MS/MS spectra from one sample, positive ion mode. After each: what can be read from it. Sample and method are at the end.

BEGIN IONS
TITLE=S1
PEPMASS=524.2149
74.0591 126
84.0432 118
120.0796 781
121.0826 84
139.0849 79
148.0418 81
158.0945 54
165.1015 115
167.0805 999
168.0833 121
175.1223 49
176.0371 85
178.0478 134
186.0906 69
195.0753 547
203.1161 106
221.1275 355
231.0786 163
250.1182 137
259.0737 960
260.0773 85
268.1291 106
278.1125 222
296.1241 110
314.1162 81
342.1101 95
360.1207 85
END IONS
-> Low-mass fragments fit 158.0945 C11H12N+, 120.0796 C8H10N+, 84.0432 C4H6NO+, 74.0591 C3H8NO+. Possible markers: 120.0796 (phenylalanine immonium). tR 3.8 min.

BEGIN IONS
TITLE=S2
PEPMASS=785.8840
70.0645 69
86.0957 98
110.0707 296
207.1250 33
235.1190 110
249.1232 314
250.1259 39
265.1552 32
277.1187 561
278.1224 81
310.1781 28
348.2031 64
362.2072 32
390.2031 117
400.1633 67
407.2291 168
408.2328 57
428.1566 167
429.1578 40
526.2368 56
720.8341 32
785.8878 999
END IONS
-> Low-mass fragments fit 86.0957 C5H12N+, 70.0645 C4H8N+. Possible markers: 86.0957 (leucine or isoleucine immonium). tR 8.2 min.

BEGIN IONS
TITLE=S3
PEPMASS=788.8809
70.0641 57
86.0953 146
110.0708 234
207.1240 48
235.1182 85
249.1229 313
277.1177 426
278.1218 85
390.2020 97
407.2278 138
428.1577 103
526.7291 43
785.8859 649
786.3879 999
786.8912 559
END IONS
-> Low-mass fragments fit 86.0953 C5H12N+, 70.0641 C4H8N+. tR 8.2 min.

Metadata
Sample origin: Orbicella faveolata
MS platform: impact II
Preparation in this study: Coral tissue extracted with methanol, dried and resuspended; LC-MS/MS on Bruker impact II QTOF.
Time: Winter
Material: coral tissue extract
Title: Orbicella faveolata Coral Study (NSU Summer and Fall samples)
